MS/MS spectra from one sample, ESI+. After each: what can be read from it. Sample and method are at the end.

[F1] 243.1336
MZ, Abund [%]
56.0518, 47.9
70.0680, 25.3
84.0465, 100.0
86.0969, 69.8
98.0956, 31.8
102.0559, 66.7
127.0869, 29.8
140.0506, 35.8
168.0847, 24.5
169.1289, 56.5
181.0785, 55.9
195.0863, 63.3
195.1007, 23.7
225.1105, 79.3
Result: Ion formula probably C11H19N2O4+. Much of the strong signal is not assigned to this ion. Elutes at 8.2 min.

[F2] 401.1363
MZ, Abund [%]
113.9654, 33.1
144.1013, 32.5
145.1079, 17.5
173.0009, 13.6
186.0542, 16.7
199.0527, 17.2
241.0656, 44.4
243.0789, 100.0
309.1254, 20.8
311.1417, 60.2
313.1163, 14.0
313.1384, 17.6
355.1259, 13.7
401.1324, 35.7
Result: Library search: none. No formula scored well. Small ions: 145.1079 C5H13N4O+. Elutes at 8.3 min.

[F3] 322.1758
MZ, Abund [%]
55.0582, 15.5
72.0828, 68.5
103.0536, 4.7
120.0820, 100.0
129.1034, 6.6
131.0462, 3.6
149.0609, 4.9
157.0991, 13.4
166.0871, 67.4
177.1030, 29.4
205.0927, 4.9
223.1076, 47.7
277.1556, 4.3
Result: [M+H]+ of C16H23N3O4; probably Val-Gly-Phe, CC(C)C(N)C(=O)NCC(=O)NC(Cc1ccccc1)C(=O)O or a near isomer. Class: Polypeptides. (p = 0.71). Elutes at 8.3 min.
Annotated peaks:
  103.0536 C8H7+
  120.0820 C8H10N+
  129.1034 C6H13N2O+
  149.0609 C9H9O2+
  166.0871 C9H12NO2+
  177.1030 C10H13N2O+
  223.1076 C11H15N2O3+ loss of C5H9NO
  277.1556 C15H21N2O3+ loss of CH3NO
Possible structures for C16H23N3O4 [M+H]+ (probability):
  0.71 Val-Gly-Phe, CC(C)C(N)C(=O)NCC(=O)NC(Cc1ccccc1)C(=O)O
  0.29 something else

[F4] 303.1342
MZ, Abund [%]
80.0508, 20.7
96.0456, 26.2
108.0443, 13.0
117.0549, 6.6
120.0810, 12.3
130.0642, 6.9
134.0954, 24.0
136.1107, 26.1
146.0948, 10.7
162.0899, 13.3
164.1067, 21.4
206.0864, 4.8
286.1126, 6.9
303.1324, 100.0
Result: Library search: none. No formula scored well. Small ions: 120.0810 C8H10N+, 117.0549 C5H9O3+, 96.0456 C5H6NO+. Commonly read as 120.0810 (phenylalanine immonium), though other structures fit. Elutes at 8.3 min.

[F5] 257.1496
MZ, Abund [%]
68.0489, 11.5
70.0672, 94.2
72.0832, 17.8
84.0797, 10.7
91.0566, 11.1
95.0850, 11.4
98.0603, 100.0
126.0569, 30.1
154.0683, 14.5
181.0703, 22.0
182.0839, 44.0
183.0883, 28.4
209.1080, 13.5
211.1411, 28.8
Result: Likely formula C12H20N2O4 ([M+H]+, ion C12H21N2O4+). Elutes at 8.4 min.

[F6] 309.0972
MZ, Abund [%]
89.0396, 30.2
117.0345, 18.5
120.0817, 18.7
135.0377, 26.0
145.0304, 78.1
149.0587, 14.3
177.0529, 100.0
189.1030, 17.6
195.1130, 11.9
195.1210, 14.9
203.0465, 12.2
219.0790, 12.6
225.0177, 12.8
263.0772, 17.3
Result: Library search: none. No formula scored well. Small ions: 120.0817 C8H10N+, 89.0396 C7H5+. Commonly read as 120.0817 (phenylalanine immonium), though other structures fit. Elutes at 8.2 min.

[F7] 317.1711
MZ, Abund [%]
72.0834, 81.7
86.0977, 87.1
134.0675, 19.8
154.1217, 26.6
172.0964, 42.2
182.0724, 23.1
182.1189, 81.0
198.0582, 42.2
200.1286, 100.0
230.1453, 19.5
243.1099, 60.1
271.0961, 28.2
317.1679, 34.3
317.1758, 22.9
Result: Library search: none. No formula scored well. Small ions: 86.0977 C5H12N+. Commonly read as 86.0977 (leucine or isoleucine immonium), though other structures fit. Elutes at 8.2 min.

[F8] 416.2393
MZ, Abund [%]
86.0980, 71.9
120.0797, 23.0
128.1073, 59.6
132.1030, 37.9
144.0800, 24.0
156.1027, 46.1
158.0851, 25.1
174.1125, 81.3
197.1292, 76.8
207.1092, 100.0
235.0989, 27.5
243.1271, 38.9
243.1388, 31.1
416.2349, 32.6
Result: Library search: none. No formula scored well. Small ions: 156.1027 C8H14NO2+, 132.1030 C6H14NO2+. Elutes at 8.2 min.

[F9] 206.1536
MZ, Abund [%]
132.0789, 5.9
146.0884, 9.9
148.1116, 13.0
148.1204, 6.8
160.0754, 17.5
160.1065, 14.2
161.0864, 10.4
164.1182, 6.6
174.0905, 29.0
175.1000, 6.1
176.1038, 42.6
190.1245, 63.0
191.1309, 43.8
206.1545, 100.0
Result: Likely formula C13H19NO ([M+H]+, ion C13H20NO+). Elutes at 8.4 min.

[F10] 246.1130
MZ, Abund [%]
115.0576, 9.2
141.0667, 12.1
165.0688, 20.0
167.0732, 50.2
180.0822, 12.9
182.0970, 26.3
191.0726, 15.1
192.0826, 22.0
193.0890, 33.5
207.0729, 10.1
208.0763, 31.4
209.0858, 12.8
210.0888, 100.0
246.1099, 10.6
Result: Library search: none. No formula scored well. Neutral losses: 3 H2O to 192.0826, CH2O2 + H2O to 182.0970. Elutes at 8.2 min.

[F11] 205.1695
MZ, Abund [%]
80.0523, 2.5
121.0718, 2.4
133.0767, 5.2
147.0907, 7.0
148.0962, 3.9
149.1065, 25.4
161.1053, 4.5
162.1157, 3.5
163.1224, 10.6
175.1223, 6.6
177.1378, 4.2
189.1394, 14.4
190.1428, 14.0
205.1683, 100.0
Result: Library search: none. No formula scored well. Neutral losses: C2H4 to 177.1378, C3H6 to 163.1224, C4H8 to 149.1065. Elutes at 8.3 min.

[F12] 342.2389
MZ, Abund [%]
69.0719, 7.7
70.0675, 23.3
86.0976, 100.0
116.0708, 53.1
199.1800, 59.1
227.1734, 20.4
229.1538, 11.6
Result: Tentatively Ile-Ile-Pro, CCC(C)C(N)C(=O)NC(C(=O)N1CCCC1C(=O)O)C(C)CC or a related isomer (C17H31N3O4, [M+H]+). Class: Carboxylic acids and derivatives. (p = 0.53). Elutes at 8.2 min.
Annotated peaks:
  86.0976 C5H12N+
  116.0708 C5H10NO2+
  199.1800 C11H23N2O+
  229.1538 C11H21N2O3+
Possible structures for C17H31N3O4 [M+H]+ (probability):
  0.13 Ile-Ile-Pro, CCC(C)C(N)C(=O)NC(C(=O)N1CCCC1C(=O)O)C(C)CC
  0.08 Ile-Leu-Pro, CCC(C)C(N)C(=O)NC(CC(C)C)C(=O)N1CCCC1C(=O)O
  0.05 Leu-Ile-Pro, CCC(C)C(NC(=O)C(N)CC(C)C)C(=O)N1CCCC1C(=O)O
  0.05 Leu-Leu-Pro, CC(C)CC(N)C(=O)NC(CC(C)C)C(=O)N1CCCC1C(=O)O
  0.69 something else

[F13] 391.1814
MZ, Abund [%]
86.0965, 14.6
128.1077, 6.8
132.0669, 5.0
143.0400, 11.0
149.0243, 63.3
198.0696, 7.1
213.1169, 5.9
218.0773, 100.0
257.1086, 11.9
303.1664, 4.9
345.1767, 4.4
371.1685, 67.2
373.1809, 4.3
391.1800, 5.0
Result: Ion formula probably C18H28N2NaO6+. This ion alone may not settle the call. (p = 0.53). Elutes at 8.3 min.
Annotated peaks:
  86.0965 C5H12N+
  128.1077 C7H14NO+
  149.0243 C8H5O3+
  345.1767 C17H26N2NaO4+ loss of CH2O2
  391.1800 C18H28N2NaO6+ precursor

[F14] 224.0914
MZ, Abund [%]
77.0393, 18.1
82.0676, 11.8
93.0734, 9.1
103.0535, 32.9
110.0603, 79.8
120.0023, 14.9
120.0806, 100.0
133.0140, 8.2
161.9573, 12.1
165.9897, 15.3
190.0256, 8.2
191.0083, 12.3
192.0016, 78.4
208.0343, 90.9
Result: Likely formula C11H13NO4 ([M+H]+, ion C11H14NO4+). Elutes at 8.4 min.

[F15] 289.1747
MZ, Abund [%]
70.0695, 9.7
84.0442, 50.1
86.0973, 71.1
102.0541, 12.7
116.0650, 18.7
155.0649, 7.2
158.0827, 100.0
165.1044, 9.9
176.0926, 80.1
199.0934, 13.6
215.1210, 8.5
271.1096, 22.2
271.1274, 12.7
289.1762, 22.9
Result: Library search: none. No formula scored well. Neutral losses: C8H13NO5 to 86.0973. Small ions: 102.0541 C4H8NO2+, 86.0973 C5H12N+, 84.0442 C4H6NO+. Commonly read as 86.0973 (leucine or isoleucine immonium), 84.0442 (glutamate or glutamine fragment), though other structures fit. Elutes at 8.3 min.

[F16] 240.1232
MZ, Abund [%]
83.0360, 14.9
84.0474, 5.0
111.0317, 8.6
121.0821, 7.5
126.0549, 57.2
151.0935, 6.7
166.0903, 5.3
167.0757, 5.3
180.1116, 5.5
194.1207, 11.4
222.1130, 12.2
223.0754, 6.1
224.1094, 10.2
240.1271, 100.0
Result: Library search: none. Tentative formulas, best first: C12H18NO4+ (41% of fragment height). The first would be C12H17NO4 as [M+H]+. If C12H18NO4+: peaks explained: 222.1130 C12H16NO3+, 126.0549 C6H8NO2+. Neutral losses: H2O to 222.1130. Elutes at 8.2 min.

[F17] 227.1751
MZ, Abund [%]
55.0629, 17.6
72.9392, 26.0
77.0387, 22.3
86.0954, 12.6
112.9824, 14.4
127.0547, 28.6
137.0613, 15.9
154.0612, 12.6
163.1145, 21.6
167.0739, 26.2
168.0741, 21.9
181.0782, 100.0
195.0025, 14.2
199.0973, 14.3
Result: Ion formula probably C12H23N2O2+. Much of the strong signal is not assigned to this ion. Elutes at 8.2 min.

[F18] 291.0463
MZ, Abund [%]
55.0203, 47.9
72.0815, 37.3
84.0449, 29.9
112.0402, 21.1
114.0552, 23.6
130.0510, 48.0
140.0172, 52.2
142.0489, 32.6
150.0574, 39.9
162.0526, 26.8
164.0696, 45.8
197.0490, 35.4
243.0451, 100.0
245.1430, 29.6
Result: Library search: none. Tentative formulas, best first: C10H15N2O4S2+ (65% of fragment height). Neutral losses: CH4S to 243.0451. Small ions: 130.0510 C5H8NO3+, 112.0402 C5H6NO2+, 84.0449 C4H6NO+, 72.0815 C4H10N+. Commonly read as 84.0449 (glutamate or glutamine fragment), though other structures fit. Elutes at 8.2 min.

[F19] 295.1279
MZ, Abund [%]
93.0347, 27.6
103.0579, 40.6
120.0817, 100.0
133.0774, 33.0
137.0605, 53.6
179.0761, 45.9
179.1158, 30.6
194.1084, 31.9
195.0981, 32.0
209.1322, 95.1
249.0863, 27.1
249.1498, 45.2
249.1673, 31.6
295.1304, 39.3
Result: Ion formula probably C14H19N2O5+. Elutes at 8.4 min.

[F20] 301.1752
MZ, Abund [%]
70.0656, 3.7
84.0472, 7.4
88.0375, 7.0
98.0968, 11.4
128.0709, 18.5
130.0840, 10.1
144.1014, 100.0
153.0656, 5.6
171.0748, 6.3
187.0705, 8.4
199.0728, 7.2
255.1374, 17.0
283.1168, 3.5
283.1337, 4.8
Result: Ion formula probably C14H25N2O5+. (p = 0.80). Elutes at 8.3 min.
Annotated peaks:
  98.0968 C6H12N+
  128.0709 C6H10NO2+
  144.1014 C7H14NO2+
  153.0656 C7H9N2O2+
  187.0705 C7H11N2O4+
  199.0728 C8H11N2O4+

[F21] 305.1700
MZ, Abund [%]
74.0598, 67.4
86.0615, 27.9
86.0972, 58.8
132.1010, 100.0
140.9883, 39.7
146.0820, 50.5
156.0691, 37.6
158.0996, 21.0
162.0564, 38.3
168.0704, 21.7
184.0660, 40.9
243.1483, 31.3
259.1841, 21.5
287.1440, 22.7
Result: Ion formula probably C13H25N2O6+. (p = 0.54). Elutes at 8.4 min.
Annotated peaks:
  74.0598 C3H8NO+
  86.0972 C5H12N+
  132.1010 C6H14NO2+
  146.0820 C6H12NO3+
  156.0691 C10H8N2+•

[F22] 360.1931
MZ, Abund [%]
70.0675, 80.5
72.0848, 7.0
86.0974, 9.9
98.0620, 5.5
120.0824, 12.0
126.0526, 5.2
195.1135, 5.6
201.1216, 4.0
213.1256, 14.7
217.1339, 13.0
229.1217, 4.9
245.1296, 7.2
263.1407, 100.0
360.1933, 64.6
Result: [M+H]+ of C19H25N3O4; probably Pro-Pro-Phe, O=C(O)C(Cc1ccccc1)NC(=O)C1CCCN1C(=O)C1CCCN1 or a near isomer. Class: Polypeptides. (p = 0.70). Elutes at 8.2 min.
Annotated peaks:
  86.0974 C5H12N+
  195.1135 C10H15N2O2+
  213.1256 C13H15N3+•
  217.1339 C13H17N2O+
  229.1217 C15H17O2+
  245.1296 C14H17N2O2+
  263.1407 C14H19N2O3+ loss of C5H7NO
  360.1933 C19H26N3O4+ precursor
Possible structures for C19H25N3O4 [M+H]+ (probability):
  0.70 Pro-Pro-Phe, O=C(O)C(Cc1ccccc1)NC(=O)C1CCCN1C(=O)C1CCCN1
  0.30 something else

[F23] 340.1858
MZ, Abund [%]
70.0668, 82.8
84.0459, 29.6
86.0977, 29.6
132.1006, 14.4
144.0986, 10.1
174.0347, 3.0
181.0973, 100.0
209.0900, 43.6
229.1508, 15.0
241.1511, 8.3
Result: Ion formula probably C16H26N3O5+. This ion alone may not settle the call. Elutes at 8.3 min.

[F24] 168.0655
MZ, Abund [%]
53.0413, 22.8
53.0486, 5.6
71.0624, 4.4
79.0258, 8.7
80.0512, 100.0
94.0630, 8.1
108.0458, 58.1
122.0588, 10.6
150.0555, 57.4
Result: Ion formula probably C8H10NO3+. The call may need more than this one scan. Elutes at 8.2 min.

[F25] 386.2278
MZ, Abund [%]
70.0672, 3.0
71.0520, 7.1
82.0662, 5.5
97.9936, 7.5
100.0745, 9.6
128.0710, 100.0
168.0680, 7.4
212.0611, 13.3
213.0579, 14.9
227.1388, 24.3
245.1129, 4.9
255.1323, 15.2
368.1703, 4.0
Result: Likely formula C18H31N3O6 ([M+H]+, ion C18H32N3O6+). Class: Carboxylic acids and derivatives. (p = 0.83). Elutes at 8.3 min.
Annotated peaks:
  82.0662 C5H8N+
  128.0710 C6H10NO2+
  227.1388 C11H19N2O3+
  245.1129 C10H17N2O5+

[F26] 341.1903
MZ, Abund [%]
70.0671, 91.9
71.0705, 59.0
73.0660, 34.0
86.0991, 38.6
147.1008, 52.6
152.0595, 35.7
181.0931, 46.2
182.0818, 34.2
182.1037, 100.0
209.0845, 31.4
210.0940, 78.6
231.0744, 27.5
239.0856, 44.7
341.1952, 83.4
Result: Ion formula probably C16H26N3O5+. What was isolated is the M+1 isotope of that ion. Elutes at 8.4 min.

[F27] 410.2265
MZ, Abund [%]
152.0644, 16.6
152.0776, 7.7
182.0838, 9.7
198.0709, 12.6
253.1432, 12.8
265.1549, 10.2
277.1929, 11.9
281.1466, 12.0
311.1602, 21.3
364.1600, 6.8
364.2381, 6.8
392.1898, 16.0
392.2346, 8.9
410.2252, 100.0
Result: Likely formula C18H33N3O6 ([M+Na]+, ion C18H33N3NaO6+). This ion alone may not settle the call. (p = 0.86). Elutes at 8.3 min.
Annotated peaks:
  182.0838 C12H10N2+•
  253.1432 C14H21O4+
  277.1929 C16H25N2O2+
  281.1466 C12H22N2NaO4+
  410.2252 C18H33N3NaO6+ precursor

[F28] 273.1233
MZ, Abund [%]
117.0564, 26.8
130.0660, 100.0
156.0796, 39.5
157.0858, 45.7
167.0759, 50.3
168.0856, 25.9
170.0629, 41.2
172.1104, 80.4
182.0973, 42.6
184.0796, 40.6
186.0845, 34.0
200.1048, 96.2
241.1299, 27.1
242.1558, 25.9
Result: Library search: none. No formula scored well. Small ions: 130.0660 C9H8N+. Commonly read as 130.0660 (indole methylene), though other structures fit. Elutes at 8.2 min.

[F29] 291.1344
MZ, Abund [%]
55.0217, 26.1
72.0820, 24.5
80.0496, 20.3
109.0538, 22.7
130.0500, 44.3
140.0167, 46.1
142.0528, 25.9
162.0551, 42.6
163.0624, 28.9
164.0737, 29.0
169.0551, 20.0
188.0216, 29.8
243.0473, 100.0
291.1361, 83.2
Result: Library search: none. No formula scored well. Small ions: 130.0500 C5H8NO3+, 80.0496 C5H6N+, 72.0820 C4H10N+. Elutes at 8.2 min.

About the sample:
Source given for the study: vinegar
Acquired on: Agilent 5977B,  TripleTOF5600
Sample: material: commercial vinegar
Title: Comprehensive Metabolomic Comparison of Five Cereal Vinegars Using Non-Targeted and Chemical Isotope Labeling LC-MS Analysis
